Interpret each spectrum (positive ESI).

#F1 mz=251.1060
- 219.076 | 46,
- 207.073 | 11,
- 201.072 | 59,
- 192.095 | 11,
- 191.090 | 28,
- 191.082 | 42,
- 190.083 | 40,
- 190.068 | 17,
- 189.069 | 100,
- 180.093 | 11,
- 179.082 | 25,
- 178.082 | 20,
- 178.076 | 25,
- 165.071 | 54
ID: Likely formula C17H14O2 ([M+H]+, ion C17H15O2+). Much of the strong signal is not assigned to this ion. Eluted at 4.1 min.

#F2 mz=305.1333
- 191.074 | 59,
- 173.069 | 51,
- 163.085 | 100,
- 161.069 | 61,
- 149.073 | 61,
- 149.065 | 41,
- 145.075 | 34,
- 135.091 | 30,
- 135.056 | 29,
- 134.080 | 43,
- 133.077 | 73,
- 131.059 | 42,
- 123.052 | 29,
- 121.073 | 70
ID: Likely Deoxyfructosazine, OCC(O)C(O)Cc1cnc(C(O)C(O)C(O)CO)cn1 or a close isomer (C12H20N2O7, [M+H]+). Likely class: Diazines. Eluted at 0.9 min.
Ranked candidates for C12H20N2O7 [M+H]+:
48% Deoxyfructosazine, OCC(O)C(O)Cc1cnc(C(O)C(O)C(O)CO)cn1
10% OCC(O)C(O)Cc1cncc(C(O)C(O)C(O)CO)n1
42% other
Annotated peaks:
131.059 C8H7N2+
134.080 C5H12NO3+
135.056 C7H7N2O+
135.091 C8H11N2+
145.075 C9H9N2+
161.069 C9H9N2O+
163.085 C9H11N2O+
173.069 C10H9N2O+

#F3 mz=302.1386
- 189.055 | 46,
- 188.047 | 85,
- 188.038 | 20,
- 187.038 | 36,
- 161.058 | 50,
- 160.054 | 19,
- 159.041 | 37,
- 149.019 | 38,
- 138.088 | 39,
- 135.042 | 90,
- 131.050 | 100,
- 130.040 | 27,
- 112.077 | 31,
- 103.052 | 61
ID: Tentative composition C17H20NO4+. Another ion of the same compound would help confirm this. Eluted at 5.0 min.

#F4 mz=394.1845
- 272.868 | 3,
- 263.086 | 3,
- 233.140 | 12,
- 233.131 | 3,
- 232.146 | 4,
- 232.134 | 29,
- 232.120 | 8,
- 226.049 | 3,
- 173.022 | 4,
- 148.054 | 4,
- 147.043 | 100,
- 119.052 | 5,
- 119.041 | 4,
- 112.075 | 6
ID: Likely formula C20H27NO7 ([M+H]+, ion C20H28NO7+). Likely class: Organooxygen compounds. Eluted at 4.3 min.
Ranked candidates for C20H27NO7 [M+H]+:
23% O=C(C=Cc1ccc(OC2OC(CO)C(O)C(O)C2O)cc1)N1CCCCC1 (in silico)
77% other
Annotated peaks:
112.075 C6H10NO+
147.043 C9H7O2+

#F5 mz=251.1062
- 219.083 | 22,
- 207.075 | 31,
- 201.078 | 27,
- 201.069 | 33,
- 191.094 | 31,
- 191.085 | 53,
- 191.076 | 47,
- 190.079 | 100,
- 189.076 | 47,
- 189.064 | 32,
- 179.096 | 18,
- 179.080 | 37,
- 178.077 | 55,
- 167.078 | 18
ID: Tentative composition C17H15O2+. Much of the strong signal is not assigned to this ion. Eluted at 4.2 min.

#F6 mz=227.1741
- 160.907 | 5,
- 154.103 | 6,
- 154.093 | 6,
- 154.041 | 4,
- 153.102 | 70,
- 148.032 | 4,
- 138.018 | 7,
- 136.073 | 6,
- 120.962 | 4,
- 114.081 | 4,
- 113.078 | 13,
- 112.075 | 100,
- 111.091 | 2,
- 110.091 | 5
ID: Likely formula C12H22N2O2 ([M+H]+, ion C12H23N2O2+). Eluted at 4.9 min.
Annotated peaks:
112.075 C6H10NO+
153.102 C8H13N2O+ (C4H10O lost)

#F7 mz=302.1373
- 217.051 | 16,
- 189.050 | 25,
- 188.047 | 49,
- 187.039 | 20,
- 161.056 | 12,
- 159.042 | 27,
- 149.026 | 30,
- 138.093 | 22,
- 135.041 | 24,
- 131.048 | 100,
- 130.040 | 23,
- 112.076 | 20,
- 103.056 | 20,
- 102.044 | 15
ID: Likely formula C17H19NO4 ([M+H]+, ion C17H20NO4+). This scan alone may not settle the call. Eluted at 5.0 min.
Ranked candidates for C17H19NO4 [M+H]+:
11% O=C(C1OC1C=Cc1ccc2c(c1)OCO2)N1CCCCC1
89% other
Annotated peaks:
112.076 C6H10NO+
131.048 C9H7O+
159.042 C10H7O2+
187.039 C11H7O3+

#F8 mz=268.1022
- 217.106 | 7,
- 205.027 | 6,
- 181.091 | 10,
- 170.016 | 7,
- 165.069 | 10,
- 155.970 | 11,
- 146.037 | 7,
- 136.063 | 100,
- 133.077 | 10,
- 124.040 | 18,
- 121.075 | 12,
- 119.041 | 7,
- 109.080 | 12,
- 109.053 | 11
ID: Likely formula C10H13N5O4 ([M+H]+, ion C10H14N5O4+). Eluted at 0.9 min.
Ranked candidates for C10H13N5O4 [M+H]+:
25% Adenosine, Nc1ncnc2c1ncn2C1OC(CO)C(O)C1O
3% 2-(hydroxymethyl)-5-(2-imino-1H-purin-9-yl)oxolane-3,4-diol, N=c1nc2c(c[nH]1)ncn2C1OC(CO)C(O)C1O
72% other
Annotated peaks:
121.075 C7H9N2+

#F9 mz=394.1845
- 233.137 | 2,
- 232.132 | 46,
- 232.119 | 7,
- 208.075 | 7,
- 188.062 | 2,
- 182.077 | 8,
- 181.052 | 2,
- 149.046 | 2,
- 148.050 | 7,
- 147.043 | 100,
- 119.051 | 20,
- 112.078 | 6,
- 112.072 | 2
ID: Likely formula C20H27NO7 ([M+H]+, ion C20H28NO7+). Likely class: Organooxygen compounds. Eluted at 4.3 min.
Ranked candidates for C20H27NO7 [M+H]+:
23% O=C(C=Cc1ccc(OC2OC(CO)C(O)C(O)C2O)cc1)N1CCCCC1 (in silico)
77% other
Annotated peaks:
147.043 C9H7O2+
208.075 C14H10NO+
232.132 C14H18NO2+

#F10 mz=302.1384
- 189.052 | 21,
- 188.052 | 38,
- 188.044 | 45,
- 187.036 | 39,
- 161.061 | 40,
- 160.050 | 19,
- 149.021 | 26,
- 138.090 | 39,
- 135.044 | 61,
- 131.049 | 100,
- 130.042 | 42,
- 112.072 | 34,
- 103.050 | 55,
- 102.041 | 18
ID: Likely formula C17H19NO4 ([M+H]+, ion C17H20NO4+). This scan alone may not settle the call. Eluted at 5.0 min.
Ranked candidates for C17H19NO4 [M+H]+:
11% O=C(C1OC1C=Cc1ccc2c(c1)OCO2)N1CCCCC1
89% other
Annotated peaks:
131.049 C9H7O+
135.044 C8H7O2+
138.090 C8H12NO+
187.036 C11H7O3+

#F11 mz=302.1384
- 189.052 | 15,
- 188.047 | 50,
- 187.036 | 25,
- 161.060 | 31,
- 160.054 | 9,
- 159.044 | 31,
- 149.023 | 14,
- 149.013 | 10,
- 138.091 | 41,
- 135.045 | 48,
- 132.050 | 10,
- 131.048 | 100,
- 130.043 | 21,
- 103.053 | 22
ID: Likely formula C17H19NO4 ([M+H]+, ion C17H20NO4+). This scan alone may not settle the call. Eluted at 5.0 min.
Ranked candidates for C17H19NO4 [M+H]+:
11% O=C(C1OC1C=Cc1ccc2c(c1)OCO2)N1CCCCC1
89% other
Annotated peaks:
103.053 C8H7+
131.048 C9H7O+
135.045 C8H7O2+
138.091 C8H12NO+
149.023 C8H5O3+
159.044 C10H7O2+
161.060 C10H9O2+
187.036 C11H7O3+

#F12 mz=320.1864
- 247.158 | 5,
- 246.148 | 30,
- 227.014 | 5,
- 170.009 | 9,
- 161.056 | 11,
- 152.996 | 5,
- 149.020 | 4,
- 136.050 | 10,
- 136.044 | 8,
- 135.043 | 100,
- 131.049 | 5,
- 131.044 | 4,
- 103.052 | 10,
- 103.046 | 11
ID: Likely formula C18H25NO4 ([M+H]+, ion C18H26NO4+). This scan alone may not settle the call. Eluted at 4.6 min.
Annotated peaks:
131.049 C9H7O+
135.043 C8H7O2+
246.148 C15H20NO2+ (C3H6O2 lost)

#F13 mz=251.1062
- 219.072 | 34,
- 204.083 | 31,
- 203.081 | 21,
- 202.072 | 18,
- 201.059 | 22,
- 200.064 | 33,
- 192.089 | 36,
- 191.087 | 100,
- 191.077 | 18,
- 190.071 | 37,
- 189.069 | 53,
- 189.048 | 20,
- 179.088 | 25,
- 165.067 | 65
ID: Ion formula C17H15O2+; adduct and structure open. Much of the strong signal is not assigned to this ion. Eluted at 4.2 min.

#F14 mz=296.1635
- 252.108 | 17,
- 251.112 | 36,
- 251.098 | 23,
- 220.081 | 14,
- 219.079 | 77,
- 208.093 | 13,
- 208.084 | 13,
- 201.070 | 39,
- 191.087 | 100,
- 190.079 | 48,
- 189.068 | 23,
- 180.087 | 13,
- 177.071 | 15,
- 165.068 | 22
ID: Ion formula C19H22NO2+; adduct and structure open. This scan alone may not settle the call. Much of the strong signal is not assigned to this ion. Eluted at 4.1 min.

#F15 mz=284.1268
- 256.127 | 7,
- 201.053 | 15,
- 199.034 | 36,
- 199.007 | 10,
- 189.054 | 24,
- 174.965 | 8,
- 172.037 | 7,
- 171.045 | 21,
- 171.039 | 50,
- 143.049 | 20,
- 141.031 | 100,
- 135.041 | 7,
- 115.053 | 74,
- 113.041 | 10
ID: Ion formula C17H18NO3+; adduct and structure open. Much of the strong signal is not assigned to this ion. Eluted at 5.5 min.

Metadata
Acquired on: Xevo G2 Q-Tof
Preparation in this study: Plant material extracted with MeOH by sonication for 3 h, dissolved at 2 mg/mL. UPLC BEH C18, water/MeCN with 0.1% formic acid, 5-95% B gradient; Xevo G2 Q-TOF ESI, DDA.
Run details: material: plant; extract: methanol extract; method: positive ion mode, Xevo G2 Q-TOF, C18 LC-MS/MS
Project: LC-MS/MS data from 337 Medicinal Plants listed in Korean Pharmacopeia
Keywords: Medicinal plants, Korean Pharmacopeia, Specialized Metabolites
MassIVE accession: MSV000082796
